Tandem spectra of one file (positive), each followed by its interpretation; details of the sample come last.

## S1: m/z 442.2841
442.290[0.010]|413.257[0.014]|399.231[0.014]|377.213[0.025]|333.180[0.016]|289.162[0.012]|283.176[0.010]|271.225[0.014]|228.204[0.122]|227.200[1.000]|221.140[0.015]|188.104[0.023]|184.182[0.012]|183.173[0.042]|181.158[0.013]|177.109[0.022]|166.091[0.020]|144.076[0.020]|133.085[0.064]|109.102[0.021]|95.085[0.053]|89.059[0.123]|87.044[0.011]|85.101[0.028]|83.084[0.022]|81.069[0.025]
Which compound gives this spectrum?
Fragments with one fitting formula: 95.085 C7H11+, 89.059 C4H9O2+. No confident formula. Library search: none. It comes off at 252 s.

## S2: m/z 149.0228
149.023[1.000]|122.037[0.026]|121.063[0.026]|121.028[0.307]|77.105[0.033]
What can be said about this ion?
Losses from the precursor: CO to 121.028. The ion is C8H5O3+. A better scan would help confirm this. It comes off at 439 s.

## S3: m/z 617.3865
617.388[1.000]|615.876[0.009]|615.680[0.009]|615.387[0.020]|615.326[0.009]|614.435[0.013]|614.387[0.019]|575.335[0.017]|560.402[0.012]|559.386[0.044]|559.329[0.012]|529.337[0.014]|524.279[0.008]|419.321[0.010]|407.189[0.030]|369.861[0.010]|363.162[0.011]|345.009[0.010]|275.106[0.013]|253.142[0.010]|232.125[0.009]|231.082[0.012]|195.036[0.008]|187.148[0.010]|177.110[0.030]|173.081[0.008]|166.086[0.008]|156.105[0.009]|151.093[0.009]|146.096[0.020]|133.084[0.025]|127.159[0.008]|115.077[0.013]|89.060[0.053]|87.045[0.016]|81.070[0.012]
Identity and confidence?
The ion is C30H58NaO11+. A better scan would help confirm this. It comes off at 303 s.

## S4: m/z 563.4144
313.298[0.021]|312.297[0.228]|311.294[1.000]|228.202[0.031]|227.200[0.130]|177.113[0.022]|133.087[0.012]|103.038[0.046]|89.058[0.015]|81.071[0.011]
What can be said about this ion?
Peaks explained: 311.294 C20H39O2+, 227.200 C14H27O2+, 103.038 C4H7O3+. Likely CCCCCCCCCCCCCCCCCC(=O)OCCOCCOCCOCCOCCOCC(=O)O or a close isomer (C30H58O9, [M+H]+). Likely class: Carboxylic acids and derivatives. It comes off at 386 s.
Chance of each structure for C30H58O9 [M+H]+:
- CCCCCCCCCCCCCCCCCC(=O)OCCOCCOCCOCCOCCOCC(=O)O 72%
- none of these 28%

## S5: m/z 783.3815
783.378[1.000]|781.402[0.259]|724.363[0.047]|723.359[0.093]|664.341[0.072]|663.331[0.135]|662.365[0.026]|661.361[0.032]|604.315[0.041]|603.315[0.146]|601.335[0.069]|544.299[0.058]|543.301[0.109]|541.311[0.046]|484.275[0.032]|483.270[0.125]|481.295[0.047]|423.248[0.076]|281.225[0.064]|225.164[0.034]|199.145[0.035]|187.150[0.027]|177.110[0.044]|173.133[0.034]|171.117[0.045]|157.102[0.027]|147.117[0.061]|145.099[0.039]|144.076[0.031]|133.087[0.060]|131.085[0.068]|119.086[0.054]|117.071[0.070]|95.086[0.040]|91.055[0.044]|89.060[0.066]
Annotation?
Losses from the precursor: C2H4O2 to 723.359, C6H12O6 to 603.315. Fragments with one fitting formula: 173.133 C13H17+, 171.117 C13H15+, 147.117 C11H15+, 131.085 C10H11+, 95.086 C7H11+, 91.055 C7H7+, 89.060 C4H9O2+. No confident formula. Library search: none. It comes off at 247 s.

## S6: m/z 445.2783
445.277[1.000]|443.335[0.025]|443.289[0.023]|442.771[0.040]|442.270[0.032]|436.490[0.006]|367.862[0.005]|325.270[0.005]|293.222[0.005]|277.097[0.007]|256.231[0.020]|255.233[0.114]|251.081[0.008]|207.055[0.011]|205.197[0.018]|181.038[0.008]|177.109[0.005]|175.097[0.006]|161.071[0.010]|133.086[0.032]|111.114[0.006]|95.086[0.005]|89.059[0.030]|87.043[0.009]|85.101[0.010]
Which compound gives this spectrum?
Fragments with one fitting formula: 133.086 C6H13O3+, 89.059 C4H9O2+, 87.043 C4H7O2+, 85.101 C6H13+. No confident formula. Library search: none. It comes off at 287 s.

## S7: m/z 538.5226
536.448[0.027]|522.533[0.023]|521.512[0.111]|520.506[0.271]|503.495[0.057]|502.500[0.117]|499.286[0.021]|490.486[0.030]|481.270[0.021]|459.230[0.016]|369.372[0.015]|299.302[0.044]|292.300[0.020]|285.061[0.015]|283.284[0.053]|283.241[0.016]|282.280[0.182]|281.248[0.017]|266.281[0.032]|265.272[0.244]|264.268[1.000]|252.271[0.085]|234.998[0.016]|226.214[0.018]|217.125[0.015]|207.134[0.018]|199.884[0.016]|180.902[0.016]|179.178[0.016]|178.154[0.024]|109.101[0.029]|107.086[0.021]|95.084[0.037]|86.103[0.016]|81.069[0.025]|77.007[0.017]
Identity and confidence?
Losses from the precursor: 2 H2O to 502.500. Tentatively the lipid Cer 34:1;O2 (C34H67NO3, [M+H]+). A better scan would help confirm this. It comes off at 527 s.

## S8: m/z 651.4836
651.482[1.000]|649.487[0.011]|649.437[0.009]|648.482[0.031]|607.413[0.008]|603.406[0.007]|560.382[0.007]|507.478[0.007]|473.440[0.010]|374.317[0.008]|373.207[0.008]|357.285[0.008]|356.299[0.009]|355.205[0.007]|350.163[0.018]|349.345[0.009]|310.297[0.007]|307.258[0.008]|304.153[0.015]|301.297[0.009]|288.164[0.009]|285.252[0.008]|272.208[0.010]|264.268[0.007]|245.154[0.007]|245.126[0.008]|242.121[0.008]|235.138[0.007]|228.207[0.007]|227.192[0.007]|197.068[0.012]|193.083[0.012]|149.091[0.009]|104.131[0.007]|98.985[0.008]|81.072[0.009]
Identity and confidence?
Fragments with one fitting formula: 149.091 C5H13N2O3+. No confident formula. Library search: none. It comes off at 477 s.

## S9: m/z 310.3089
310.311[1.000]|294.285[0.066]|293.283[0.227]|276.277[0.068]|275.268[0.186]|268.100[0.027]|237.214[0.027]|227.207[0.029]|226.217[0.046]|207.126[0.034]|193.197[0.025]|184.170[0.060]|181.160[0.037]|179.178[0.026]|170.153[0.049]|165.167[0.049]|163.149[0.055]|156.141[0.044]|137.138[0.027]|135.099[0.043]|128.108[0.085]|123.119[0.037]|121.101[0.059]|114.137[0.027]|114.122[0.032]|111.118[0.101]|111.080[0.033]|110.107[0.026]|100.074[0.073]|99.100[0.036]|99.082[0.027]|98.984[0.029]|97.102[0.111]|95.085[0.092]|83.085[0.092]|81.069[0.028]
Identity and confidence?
Peaks explained: 293.283 C20H37O+, 95.085 C7H11+, 83.085 C6H11+. Probably FA 20:1 amide, C20H39NO, as [M+H]+. It comes off at 399 s.

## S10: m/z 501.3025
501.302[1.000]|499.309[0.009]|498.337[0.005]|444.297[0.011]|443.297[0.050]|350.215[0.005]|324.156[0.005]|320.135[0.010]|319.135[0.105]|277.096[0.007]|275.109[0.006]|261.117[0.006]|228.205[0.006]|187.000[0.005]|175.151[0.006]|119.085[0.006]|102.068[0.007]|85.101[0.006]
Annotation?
Peaks explained: 319.135 C12H24NaO8+, 119.085 C9H11+, 85.101 C6H13+. Likely CCCCCCCCCCCC(=O)OCCOCCOCCOCCOCCOCC(=O)O or a close isomer (C24H46O9, [M+Na]+). Likely class: Carboxylic acids and derivatives. It comes off at 270 s.
Chance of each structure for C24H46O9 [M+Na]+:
- CCCCCCCCCCCC(=O)OCCOCCOCCOCCOCCOCC(=O)O 71%
- none of these 29%

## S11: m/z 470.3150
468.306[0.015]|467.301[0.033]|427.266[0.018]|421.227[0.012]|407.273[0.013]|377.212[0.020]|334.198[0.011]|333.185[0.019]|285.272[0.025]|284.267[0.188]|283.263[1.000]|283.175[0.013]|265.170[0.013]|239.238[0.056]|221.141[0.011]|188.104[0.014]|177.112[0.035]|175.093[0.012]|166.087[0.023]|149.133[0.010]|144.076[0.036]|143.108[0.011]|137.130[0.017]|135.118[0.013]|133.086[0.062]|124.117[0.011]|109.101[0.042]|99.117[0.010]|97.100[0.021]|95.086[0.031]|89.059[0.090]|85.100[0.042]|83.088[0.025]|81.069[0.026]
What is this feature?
Fragments with one fitting formula: 133.086 C6H13O3+, 89.059 C4H9O2+. No confident formula. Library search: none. It comes off at 319 s.

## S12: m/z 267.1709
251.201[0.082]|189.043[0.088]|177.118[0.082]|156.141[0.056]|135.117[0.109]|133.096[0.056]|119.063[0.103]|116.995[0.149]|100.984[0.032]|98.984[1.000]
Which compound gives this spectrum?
Main product ions: 135.117 C10H15+, 98.984 H4O4P+. Ion formula probably C12H28O4P+. Likely class: Organic phosphoric acids and derivatives. It comes off at 221 s.
Chance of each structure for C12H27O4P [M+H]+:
- Tributyl phosphate, CCCCOP(=O)(OCCCC)OCCCC 30%
- none of these 70%

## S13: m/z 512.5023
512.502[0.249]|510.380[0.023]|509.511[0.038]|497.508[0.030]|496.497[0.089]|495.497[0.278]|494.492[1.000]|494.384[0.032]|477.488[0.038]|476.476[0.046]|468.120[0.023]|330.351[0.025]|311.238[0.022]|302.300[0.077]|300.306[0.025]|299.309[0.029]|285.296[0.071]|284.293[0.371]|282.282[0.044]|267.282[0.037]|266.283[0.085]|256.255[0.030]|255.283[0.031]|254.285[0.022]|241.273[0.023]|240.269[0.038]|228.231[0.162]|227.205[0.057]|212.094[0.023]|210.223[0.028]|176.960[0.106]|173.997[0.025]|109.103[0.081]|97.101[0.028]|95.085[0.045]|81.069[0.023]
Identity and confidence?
Losses from the precursor: H2O to 494.492. Tentatively the lipid Cer 32:0;O2 (C32H65NO3, [M+H]+). It comes off at 507 s.

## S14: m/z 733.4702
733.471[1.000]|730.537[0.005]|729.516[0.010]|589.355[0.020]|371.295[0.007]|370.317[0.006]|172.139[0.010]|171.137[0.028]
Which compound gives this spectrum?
Fragment formulas: 589.355 C28H54NaO11+, 371.295 C25H39O2+, 171.137 C10H19O2+. Likely formula C36H70O13 ([M+Na]+, ion C36H70NaO13+). It comes off at 299 s.
Chance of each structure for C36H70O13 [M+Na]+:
- CCCCCCCC(=O)OCCOCCOCCOCCOCCOCCOCCOCCOCCOCCOC(=O)CCCCCCC 25%
- CCCCC(CC)C(=O)OCCOCCOCCOCCOCCOCCOCCOCCOCCOCCOC(=O)C(CC)CCCC 24%
- CCCCCCCC(=O)OCCOCCOCCOCCOCCOCCOCCOCCOCCOCCOC(=O)C(CC)CCCC 11%
- none of these 40%

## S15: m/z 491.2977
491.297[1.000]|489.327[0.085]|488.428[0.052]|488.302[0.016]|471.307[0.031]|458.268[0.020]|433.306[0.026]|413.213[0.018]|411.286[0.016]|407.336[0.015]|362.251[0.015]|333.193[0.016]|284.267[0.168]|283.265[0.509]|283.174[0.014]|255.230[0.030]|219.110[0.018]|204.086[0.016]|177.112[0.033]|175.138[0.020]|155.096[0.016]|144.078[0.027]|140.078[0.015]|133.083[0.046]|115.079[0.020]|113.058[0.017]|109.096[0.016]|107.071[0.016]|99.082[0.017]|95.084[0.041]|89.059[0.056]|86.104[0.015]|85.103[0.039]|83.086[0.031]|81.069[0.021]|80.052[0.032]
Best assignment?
Fragments with one fitting formula: 95.084 C7H11+, 89.059 C4H9O2+, 83.086 C6H11+. No confident formula. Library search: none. It comes off at 315 s.

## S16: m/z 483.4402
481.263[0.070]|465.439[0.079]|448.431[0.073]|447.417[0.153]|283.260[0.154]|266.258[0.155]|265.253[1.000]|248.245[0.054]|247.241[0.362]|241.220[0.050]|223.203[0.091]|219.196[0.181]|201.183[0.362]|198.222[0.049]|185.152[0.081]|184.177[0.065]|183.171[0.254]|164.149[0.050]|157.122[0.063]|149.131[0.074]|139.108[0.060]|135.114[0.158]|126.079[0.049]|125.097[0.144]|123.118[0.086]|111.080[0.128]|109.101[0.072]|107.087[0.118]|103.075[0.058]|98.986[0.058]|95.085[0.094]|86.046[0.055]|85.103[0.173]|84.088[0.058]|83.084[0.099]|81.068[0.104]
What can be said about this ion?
Losses from the precursor: 2 H2O to 447.417. Likely formula C30H58O4 ([M+H]+, ion C30H59O4+). Likely class: Fatty Acyls. A better scan would help confirm this. It comes off at 524 s.
Chance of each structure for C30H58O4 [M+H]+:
- 10-dodecanoyloxyoctadecanoic acid, CCCCCCCCCCCC(=O)OC(CCCCCCCC)CCCCCCCCC(=O)O 15%
- 12-dodecanoyloxyoctadecanoic acid, CCCCCCCCCCCC(=O)OC(CCCCCC)CCCCCCCCCCC(=O)O 7%
- 11-dodecanoyloxyoctadecanoic acid, CCCCCCCCCCCC(=O)OC(CCCCCCC)CCCCCCCCCC(=O)O 4%
- FAHFA 30:0, CCCCCCCCCCCC(=O)OC(CCCCCCCCC)CCCCCCCC(=O)O 3%
- 13-dodecanoyloxyoctadecanoic acid, CCCCCCCCCCCC(=O)OC(CCCCC)CCCCCCCCCCCC(=O)O 3%
- none of these 68%

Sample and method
Sample origin: Homo sapiens
MS platform: maXis
Extract: 90% ethanol-water
Material: feces (swab extract)
Project: AMG Veg 500 09222016
Tags: fecal, American Gut, plant eaters
